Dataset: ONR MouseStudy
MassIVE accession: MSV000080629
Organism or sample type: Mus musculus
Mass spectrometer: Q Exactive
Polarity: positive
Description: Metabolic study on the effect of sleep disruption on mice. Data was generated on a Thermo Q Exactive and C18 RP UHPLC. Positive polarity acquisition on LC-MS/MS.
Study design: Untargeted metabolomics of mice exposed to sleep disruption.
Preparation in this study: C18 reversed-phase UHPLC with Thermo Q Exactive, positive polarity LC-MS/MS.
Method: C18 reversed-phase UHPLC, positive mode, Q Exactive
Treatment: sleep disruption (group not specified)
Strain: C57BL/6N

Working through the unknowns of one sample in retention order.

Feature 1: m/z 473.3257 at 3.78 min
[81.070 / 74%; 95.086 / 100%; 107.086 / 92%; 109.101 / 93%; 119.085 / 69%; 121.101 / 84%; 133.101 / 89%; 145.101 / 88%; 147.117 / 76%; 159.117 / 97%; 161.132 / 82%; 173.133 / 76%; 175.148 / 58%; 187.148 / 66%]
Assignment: Fragments with one fitting formula: 173.133 C13H17+, 161.132 C12H17+, 159.117 C12H15+, 147.117 C11H15+, 145.101 C11H13+, 133.101 C10H13+, 121.101 C9H13+, 119.085 C9H11+, 109.101 C8H13+, 107.086 C8H11+, 95.086 C7H11+, 81.070 C6H9+. No formula scored well. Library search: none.

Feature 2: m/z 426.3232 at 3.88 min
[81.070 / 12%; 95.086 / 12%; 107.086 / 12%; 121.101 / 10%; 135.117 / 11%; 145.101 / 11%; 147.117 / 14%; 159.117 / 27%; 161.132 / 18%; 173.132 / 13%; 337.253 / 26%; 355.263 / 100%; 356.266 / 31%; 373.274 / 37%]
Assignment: Likely Muricholic acid, CC(CCC(=O)O)C1CCC2C3C(O)C(O)C4CC(O)CCC4(C)C3CCC12C (C24H40O5, [M+NH4]+). Class: Steroids and steroid derivatives.
Peak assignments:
m/z 81.070 C6H9+
m/z 95.086 C7H11+
m/z 107.086 C8H11+
m/z 121.101 C9H13+
m/z 135.117 C10H15+
m/z 145.101 C11H13+
m/z 147.117 C11H15+
m/z 159.117 C12H15+
m/z 161.132 C12H17+
m/z 173.132 C13H17+
m/z 337.253 C24H33O+ (loss of H11NO4)
m/z 355.263 C24H35O2+ (loss of H9NO3)
m/z 373.274 C24H37O3+ (loss of 2 H2O + NH3)
Structure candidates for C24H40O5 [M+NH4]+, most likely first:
0.73 Muricholic acid, CC(CCC(=O)O)C1CCC2C3C(O)C(O)C4CC(O)CCC4(C)C3CCC12C
0.05 CC(CCC(=O)O)C1CCC2C3C(O)CC4CC(O)CCC4(C)C3C(O)CC12C
0.22 not listed

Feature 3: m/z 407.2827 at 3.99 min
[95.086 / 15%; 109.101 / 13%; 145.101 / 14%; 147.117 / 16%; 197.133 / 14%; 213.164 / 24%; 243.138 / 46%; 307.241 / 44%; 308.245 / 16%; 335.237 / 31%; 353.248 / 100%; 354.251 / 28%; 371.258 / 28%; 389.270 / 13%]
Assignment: Fragments with one fitting formula: 147.117 C11H15+, 145.101 C11H13+, 109.101 C8H13+, 95.086 C7H11+. No formula scored well. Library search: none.

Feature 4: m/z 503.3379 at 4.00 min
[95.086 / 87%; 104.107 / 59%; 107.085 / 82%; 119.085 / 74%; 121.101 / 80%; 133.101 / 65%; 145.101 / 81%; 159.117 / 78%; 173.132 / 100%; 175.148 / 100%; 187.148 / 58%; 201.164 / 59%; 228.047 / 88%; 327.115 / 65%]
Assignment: [M+H]+ of C30H46O6; a weak lead is ilexgeninA, CC1CCC2(C(=O)O)CCC3(C)C(=CCC4C5(C)CCC(O)C(C)(C(=O)O)C5CCC43C)C2C1(C)O or something close to it.
Peak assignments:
m/z 95.086 C7H11+
m/z 107.085 C8H11+
m/z 119.085 C9H11+
m/z 121.101 C9H13+
m/z 133.101 C10H13+
m/z 145.101 C11H13+
m/z 159.117 C12H15+
m/z 173.132 C13H17+
m/z 175.148 C13H19+
m/z 187.148 C14H19+
m/z 201.164 C15H21+

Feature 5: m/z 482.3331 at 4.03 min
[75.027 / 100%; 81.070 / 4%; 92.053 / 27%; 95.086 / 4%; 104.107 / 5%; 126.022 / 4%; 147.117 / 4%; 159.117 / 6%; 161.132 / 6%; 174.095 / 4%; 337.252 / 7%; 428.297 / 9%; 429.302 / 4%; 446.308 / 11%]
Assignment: Tentatively CSCCNC(=O)CCC(C)C1CCC2C3C(O)C(O)C4CC(O)CCC4(C)C3CCC12C (C27H47NO4S, [M+H]+). Class: Steroids and steroid derivatives.
Peak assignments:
m/z 75.027 C3H7S+
m/z 92.053 C3H10NS+
m/z 104.107 C5H14NO+
m/z 126.022 C2H8NO3S+
m/z 159.117 C12H15+
m/z 161.132 C12H17+
m/z 174.095 C8H16NOS+
m/z 337.252 C24H33O+
m/z 428.297 C27H42NOS+ (loss of 3 H2O)
m/z 446.308 C27H44NO2S+ (loss of 2 H2O)
Structure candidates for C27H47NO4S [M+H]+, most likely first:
0.56 CSCCNC(=O)CCC(C)C1CCC2C3C(O)C(O)C4CC(O)CCC4(C)C3CCC12C
0.17 CSCCNC(=O)CCC(C)C1CCC2C3C(O)CC4CC(O)CCC4(C)C3CC(O)C12C
0.27 not listed

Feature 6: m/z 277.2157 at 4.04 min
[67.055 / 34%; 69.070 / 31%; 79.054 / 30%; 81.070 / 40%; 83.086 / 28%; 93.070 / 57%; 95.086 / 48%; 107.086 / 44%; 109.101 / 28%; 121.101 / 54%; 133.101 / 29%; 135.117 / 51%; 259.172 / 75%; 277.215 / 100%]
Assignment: Composition C18H29O2+; not identified further. Class: Fatty Acyls.
Peak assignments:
m/z 67.055 C5H7+
m/z 69.070 C5H9+
m/z 79.054 C6H7+
m/z 81.070 C6H9+
m/z 83.086 C6H11+
m/z 93.070 C7H9+
m/z 95.086 C7H11+
m/z 107.086 C8H11+
m/z 109.101 C8H13+
m/z 121.101 C9H13+
m/z 133.101 C10H13+
m/z 135.117 C10H15+
m/z 277.215 C18H29O2+ precursor

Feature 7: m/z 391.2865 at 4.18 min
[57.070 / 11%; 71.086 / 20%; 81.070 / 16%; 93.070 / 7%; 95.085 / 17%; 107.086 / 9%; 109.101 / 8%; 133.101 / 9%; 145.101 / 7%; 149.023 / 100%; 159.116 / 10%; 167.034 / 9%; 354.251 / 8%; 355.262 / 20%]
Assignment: Composition C24H39O4+; not identified further. Class: Steroids and steroid derivatives. This scan alone may not settle the call.
Peak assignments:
m/z 57.070 C4H9+
m/z 71.086 C5H11+
m/z 81.070 C6H9+
m/z 93.070 C7H9+
m/z 95.085 C7H11+
m/z 107.086 C8H11+
m/z 109.101 C8H13+
m/z 133.101 C10H13+
m/z 145.101 C11H13+
m/z 149.023 C8H5O3+
m/z 159.116 C12H15+
m/z 167.034 C8H7O4+
m/z 355.262 C24H35O2+ (loss of 2 H2O)

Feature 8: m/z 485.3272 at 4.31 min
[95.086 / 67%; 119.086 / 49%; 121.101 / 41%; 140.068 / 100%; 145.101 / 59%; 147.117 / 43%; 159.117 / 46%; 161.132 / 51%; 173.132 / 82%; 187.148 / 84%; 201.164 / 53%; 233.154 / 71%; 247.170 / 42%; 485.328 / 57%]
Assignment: Composition C30H45O5+; not identified further.
Peak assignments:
m/z 95.086 C7H11+
m/z 119.086 C9H11+
m/z 121.101 C9H13+
m/z 145.101 C11H13+
m/z 147.117 C11H15+
m/z 159.117 C12H15+
m/z 161.132 C12H17+
m/z 173.132 C13H17+
m/z 187.148 C14H19+
m/z 201.164 C15H21+
m/z 233.154 C15H21O2+
m/z 247.170 C16H23O2+
m/z 485.328 C30H45O5+ precursor

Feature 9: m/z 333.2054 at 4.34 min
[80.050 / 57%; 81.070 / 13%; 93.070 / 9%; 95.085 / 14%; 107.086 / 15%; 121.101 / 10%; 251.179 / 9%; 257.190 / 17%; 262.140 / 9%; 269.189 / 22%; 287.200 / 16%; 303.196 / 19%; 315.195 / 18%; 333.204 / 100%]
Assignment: Losses from the precursor: H2O to 315.195, CH2O to 303.196, CH2O2 to 287.200, CH2O2 + H2O to 269.189. Fragments with one fitting formula: 121.101 C9H13+, 107.086 C8H11+, 95.085 C7H11+, 93.070 C7H9+, 81.070 C6H9+, 80.050 C5H6N+. No formula scored well. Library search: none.

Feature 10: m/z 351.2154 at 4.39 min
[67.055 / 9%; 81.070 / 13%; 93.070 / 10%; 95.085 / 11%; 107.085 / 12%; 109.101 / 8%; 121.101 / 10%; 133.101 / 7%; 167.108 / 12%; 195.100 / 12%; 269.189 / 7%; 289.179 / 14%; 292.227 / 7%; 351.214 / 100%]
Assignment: Tentative composition C20H31O5+. This scan alone may not settle the call.
Peak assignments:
m/z 67.055 C5H7+
m/z 81.070 C6H9+
m/z 93.070 C7H9+
m/z 95.085 C7H11+
m/z 107.085 C8H11+
m/z 109.101 C8H13+
m/z 121.101 C9H13+
m/z 133.101 C10H13+
m/z 167.108 C10H15O2+
m/z 269.189 C19H25O+ (loss of CH6O4)
m/z 289.179 C18H25O3+ (loss of C2H6O2)
m/z 351.214 C20H31O5+ precursor

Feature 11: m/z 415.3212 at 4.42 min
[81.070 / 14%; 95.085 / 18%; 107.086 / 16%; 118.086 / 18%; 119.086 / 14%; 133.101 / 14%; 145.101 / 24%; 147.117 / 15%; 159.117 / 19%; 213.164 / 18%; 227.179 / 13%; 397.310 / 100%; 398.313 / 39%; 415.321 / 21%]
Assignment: Likely trihydroxycholestanoic acid, CC(CCCC(C)C1CCC2C3C(O)CC4CC(O)CCC4(C)C3CC(O)C12C)C(=O)O or a close isomer (C27H46O5, [M+H-2H2O]+). Class: Steroids and steroid derivatives.
Peak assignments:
m/z 81.070 C6H9+
m/z 95.085 C7H11+
m/z 107.086 C8H11+
m/z 119.086 C9H11+
m/z 133.101 C10H13+
m/z 145.101 C11H13+
m/z 147.117 C11H15+
m/z 159.117 C12H15+
m/z 213.164 C16H21+
m/z 227.179 C17H23+
m/z 397.310 C27H41O2+ (loss of H2O)
m/z 415.321 C27H43O3+ precursor
Structure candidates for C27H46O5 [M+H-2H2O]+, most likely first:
0.21 trihydroxycholestanoic acid, CC(CCCC(C)C1CCC2C3C(O)CC4CC(O)CCC4(C)C3CC(O)C12C)C(=O)O
0.06 CC(CCCC(C)C1CC(O)C2C3C(O)CC4CC(O)CCC4(C)C3CCC12C)C(=O)O
0.04 CCC1C(O)C2C(CC(O)C3(C)C(C(C)CC(C)C(=O)O)CCC23)C2(C)CCC(O)CC12
0.69 not listed

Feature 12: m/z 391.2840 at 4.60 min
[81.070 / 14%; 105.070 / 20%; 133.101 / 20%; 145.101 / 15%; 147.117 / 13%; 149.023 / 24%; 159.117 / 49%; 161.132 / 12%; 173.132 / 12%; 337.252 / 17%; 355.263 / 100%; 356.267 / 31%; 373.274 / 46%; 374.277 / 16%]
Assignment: Likely cholic acid, CC(CCC(=O)O)C1CCC2C3C(O)CC4CC(O)CCC4(C)C3CC(O)C12C or a close isomer (C24H40O5, [M+H-H2O]+). Class: Steroids and steroid derivatives.
Peak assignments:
m/z 81.070 C6H9+
m/z 105.070 C8H9+
m/z 133.101 C10H13+
m/z 145.101 C11H13+
m/z 147.117 C11H15+
m/z 149.023 C8H5O3+
m/z 159.117 C12H15+
m/z 161.132 C12H17+
m/z 173.132 C13H17+
m/z 337.252 C24H33O+ (loss of 3 H2O)
m/z 355.263 C24H35O2+ (loss of 2 H2O)
m/z 373.274 C24H37O3+ (loss of H2O)
Structure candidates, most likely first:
0.35 cholic acid, CC(CCC(=O)O)C1CCC2C3C(O)CC4CC(O)CCC4(C)C3CC(O)C12C as [M+H-H2O]+
0.04 CC(CCC(=O)O)C1CCC2C3CCC4CC(O)CCC4(C)C34OC4CC12C as [M+H]+
0.04 3beta-Hydroxy-11-oxo-5beta-cholan-24-oic Acid, CC(CCC(=O)O)C1CCC2C3CCC4CC(O)CCC4(C)C3C(=O)CC12C as [M+H]+
0.04 CC(CCC(=O)O)C1CCC2C3C(O)CC4CC(O)CCC4(C)C3C(O)CC12C as [M+H-H2O]+
0.04 3alpha,12alpha,15alpha-Trihydroxy-5beta-cholan-24-oic Acid, CC(CCC(=O)O)C1CC(O)C2C3CCC4CC(O)CCC4(C)C3CC(O)C12C as [M+H-H2O]+
0.49 not listed

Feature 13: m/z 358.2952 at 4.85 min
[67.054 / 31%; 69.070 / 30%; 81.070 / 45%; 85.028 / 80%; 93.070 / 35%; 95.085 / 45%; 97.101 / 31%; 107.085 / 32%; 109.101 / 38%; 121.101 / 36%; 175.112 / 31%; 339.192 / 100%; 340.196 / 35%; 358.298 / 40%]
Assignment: Composition C20H40NO4+; not identified further. Class: Fatty Acyls. This scan alone may not settle the call.
Peak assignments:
m/z 67.054 C5H7+
m/z 69.070 C5H9+
m/z 81.070 C6H9+
m/z 85.028 C4H5O2+
m/z 93.070 C7H9+
m/z 95.085 C7H11+
m/z 97.101 C7H13+
m/z 107.085 C8H11+
m/z 109.101 C8H13+
m/z 121.101 C9H13+
m/z 175.112 C12H15O+
m/z 358.298 C20H40NO4+ precursor

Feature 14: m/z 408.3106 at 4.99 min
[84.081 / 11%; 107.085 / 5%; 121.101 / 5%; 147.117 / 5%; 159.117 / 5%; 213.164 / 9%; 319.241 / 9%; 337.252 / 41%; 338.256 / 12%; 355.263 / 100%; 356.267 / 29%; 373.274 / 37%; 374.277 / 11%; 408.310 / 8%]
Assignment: [M+NH4]+ of C24H38O4; a weak lead is 7alpha-hydroxy-3-oxo-5beta-cholan-24-oate, CC(CCC(=O)O)C1CCC2C3C(O)CC4CC(=O)CCC4(C)C3CCC12C or something close to it. Class: Steroids and steroid derivatives.
Peak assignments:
m/z 107.085 C8H11+
m/z 121.101 C9H13+
m/z 147.117 C11H15+
m/z 159.117 C12H15+
m/z 213.164 C16H21+
m/z 319.241 C24H31+ (loss of H11NO4)
m/z 337.252 C24H33O+ (loss of H9NO3)
m/z 355.263 C24H35O2+ (loss of 2 H2O + NH3)
m/z 373.274 C24H37O3+ (loss of H2O + NH3)
m/z 408.310 C24H42NO4+ precursor
Structure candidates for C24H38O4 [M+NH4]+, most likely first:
0.41 7alpha-hydroxy-3-oxo-5beta-cholan-24-oate, CC(CCC(=O)O)C1CCC2C3C(O)CC4CC(=O)CCC4(C)C3CCC12C
0.24 12alpha-hydroxy-3-oxo-5beta-cholan-24-oate, CC(CCC(=O)O)C1CCC2C3CCC4CC(=O)CCC4(C)C3CC(O)C12C
0.06 3beta-Hydroxy-11-oxo-5beta-cholan-24-oic Acid, CC(CCC(=O)O)C1CCC2C3CCC4CC(O)CCC4(C)C3C(=O)CC12C
0.05 CC(CCC(=O)O)C1CCC2C3CC(=O)C4CC(O)CCC4(C)C3CCC12C
0.24 not listed

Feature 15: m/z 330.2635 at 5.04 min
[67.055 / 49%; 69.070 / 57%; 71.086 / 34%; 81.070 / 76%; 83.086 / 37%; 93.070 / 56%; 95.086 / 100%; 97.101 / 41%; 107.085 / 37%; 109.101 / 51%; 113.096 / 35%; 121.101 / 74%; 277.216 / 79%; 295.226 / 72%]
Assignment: [M+NH4]+ of C18H32O4; a weak lead is CCCCCC1OC1CC1OC1CCCCCCCC(=O)O or something close to it.
Peak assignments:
m/z 67.055 C5H7+
m/z 69.070 C5H9+
m/z 71.086 C5H11+
m/z 81.070 C6H9+
m/z 83.086 C6H11+
m/z 93.070 C7H9+
m/z 95.086 C7H11+
m/z 97.101 C7H13+
m/z 107.085 C8H11+
m/z 109.101 C8H13+
m/z 113.096 C7H13O+
m/z 121.101 C9H13+
m/z 277.216 C18H29O2+ (loss of 2 H2O + NH3)
m/z 295.226 C18H31O3+ (loss of H2O + NH3)
Structure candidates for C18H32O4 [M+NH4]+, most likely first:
0.41 CCCCCC1OC1CC1OC1CCCCCCCC(=O)O
0.59 not listed
